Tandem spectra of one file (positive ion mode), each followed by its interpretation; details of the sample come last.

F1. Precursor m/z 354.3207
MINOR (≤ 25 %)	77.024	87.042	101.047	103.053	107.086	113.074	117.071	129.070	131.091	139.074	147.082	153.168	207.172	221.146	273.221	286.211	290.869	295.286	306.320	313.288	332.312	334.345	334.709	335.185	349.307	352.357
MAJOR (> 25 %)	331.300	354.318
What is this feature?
By mass alone: 129.070 C10H9+, 107.086 C8H11+, 77.024 C2H5O3+. It comes off at 497 s.

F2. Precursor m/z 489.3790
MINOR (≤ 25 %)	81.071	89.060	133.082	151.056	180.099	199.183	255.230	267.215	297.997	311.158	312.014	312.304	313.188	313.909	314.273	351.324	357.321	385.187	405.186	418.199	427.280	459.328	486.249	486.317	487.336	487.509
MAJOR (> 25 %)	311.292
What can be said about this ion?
Best ion formula, uncertain: C27H53O7+. It comes off at 510 s.

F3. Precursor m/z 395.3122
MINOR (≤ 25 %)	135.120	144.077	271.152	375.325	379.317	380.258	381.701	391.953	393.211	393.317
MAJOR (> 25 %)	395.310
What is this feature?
Best ion formula, uncertain: C22H44NaO4+. Another ion of the same compound would help confirm this. It comes off at 495 s.

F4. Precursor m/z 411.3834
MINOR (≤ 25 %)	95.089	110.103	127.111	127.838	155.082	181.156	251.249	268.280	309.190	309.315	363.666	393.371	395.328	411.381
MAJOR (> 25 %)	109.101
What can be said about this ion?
Ion formula C26H51O3+; adduct and structure open. This scan alone may not settle the call. It comes off at 504 s.
Peaks:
- 109.101 = C8H13+
- 127.111 = C8H15O+
- 393.371 = C26H49O2+ (H2O lost)
- 411.381 = precursor

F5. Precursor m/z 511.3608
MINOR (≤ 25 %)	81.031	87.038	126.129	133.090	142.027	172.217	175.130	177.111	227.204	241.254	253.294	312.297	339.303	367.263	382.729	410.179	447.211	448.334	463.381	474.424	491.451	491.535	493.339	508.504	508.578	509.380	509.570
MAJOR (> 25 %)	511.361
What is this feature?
Best ion formula, uncertain: C27H52NaO7+. Another ion of the same compound would help confirm this. It comes off at 511 s.

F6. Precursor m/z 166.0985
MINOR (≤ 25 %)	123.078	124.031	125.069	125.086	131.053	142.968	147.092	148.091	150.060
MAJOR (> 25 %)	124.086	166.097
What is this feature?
Best ion formula, uncertain: C8H12N3O+. This scan alone may not settle the call. It comes off at 501 s.

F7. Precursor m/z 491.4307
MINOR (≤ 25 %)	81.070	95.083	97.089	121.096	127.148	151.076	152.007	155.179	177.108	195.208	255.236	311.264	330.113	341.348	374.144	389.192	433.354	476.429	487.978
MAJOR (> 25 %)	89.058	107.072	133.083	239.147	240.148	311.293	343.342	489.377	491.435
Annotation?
By mass alone: 155.179 C11H23+, 127.148 C9H19+, 121.096 C4H13N2O2+, 81.070 C6H9+. It comes off at 513 s.

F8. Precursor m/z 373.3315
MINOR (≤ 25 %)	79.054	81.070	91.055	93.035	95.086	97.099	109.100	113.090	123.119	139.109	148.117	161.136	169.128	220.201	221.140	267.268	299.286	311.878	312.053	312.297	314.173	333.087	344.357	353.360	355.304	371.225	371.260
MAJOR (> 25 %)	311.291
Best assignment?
Ion formula C22H45O4+; adduct and structure open. This scan alone may not settle the call. Some main peaks are unassigned, so the spectrum may be mixed. It comes off at 496 s.

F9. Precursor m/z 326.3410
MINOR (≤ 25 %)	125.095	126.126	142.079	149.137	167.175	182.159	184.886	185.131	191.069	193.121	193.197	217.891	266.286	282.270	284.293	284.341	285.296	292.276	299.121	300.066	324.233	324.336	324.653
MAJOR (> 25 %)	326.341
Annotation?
Best ion formula, uncertain: C21H44NO+. It comes off at 508 s.

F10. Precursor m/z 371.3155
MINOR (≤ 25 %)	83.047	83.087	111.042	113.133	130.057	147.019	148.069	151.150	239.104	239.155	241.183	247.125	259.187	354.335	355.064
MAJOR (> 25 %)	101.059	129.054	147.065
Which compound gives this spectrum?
Tentatively Di(2-ethylhexyl) adipate, CCCCC(CC)COC(=O)CCCCC(=O)OCC(CC)CCCC (C22H42O4, [M+H]+). This scan alone may not settle the call. It comes off at 502 s.
Peaks:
- 101.059 = C5H9O2+
- 129.054 = C6H9O3+
- 147.065 = C6H11O4+
Chance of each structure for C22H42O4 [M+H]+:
- Di(2-ethylhexyl) adipate, CCCCC(CC)COC(=O)CCCCC(=O)OCC(CC)CCCC 0.52
- Dioctyl adipate, CCCCCCCCOC(=O)CCCCC(=O)OCCCCCCCC 0.07
- dioctan-2-yl hexanedioate, CCCCCCC(C)OC(=O)CCCCC(=O)OC(C)CCCCCC 0.03
- none of these 0.38

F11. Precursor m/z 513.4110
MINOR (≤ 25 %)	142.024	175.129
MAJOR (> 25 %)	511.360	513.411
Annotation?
Best ion formula, uncertain: C28H58NaO6+. Another ion of the same compound would help confirm this. It comes off at 512 s.

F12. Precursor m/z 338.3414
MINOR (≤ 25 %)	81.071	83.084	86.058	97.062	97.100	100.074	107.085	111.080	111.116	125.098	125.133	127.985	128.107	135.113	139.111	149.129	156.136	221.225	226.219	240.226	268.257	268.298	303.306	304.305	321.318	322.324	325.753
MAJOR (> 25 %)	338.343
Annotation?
Ion formula C22H44NO+; adduct and structure open. It comes off at 507 s.

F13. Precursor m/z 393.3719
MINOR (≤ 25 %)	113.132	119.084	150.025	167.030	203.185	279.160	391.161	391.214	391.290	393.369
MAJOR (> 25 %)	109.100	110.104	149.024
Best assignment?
Best ion formula, uncertain: C26H49O2+. This scan alone may not settle the call. It comes off at 504 s.

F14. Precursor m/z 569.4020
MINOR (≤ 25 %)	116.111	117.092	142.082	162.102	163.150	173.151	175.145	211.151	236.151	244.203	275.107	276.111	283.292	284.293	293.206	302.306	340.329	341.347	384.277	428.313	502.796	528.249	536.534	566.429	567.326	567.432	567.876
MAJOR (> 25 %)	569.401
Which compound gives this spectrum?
Best ion formula, uncertain: C30H58NaO8+. This scan alone may not settle the call. It comes off at 512 s.

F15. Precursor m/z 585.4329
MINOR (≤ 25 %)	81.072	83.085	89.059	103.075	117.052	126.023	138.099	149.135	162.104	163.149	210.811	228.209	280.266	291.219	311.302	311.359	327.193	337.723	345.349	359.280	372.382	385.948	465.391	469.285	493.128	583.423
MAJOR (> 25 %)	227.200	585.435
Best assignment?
Best ion formula, uncertain: C31H62NaO8+. It comes off at 514 s.
Peaks:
- 83.085 = C6H11+
- 103.075 = C5H11O2+
- 162.104 = C11H14O+•
- 227.200 = C14H27O2+
- 359.280 = C20H39O5+
- 585.435 = precursor

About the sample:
Species: Homo sapiens
Instrument: maXis impact HD
Preparation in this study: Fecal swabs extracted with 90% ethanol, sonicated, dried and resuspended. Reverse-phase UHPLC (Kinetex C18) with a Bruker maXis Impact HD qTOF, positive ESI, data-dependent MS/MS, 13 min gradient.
Extract: 90% ethanol-water
Method: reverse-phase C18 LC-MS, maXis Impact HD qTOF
Material: stool (fecal swab)
Dataset: American Gut Phase 1 - Metabolomics
MassIVE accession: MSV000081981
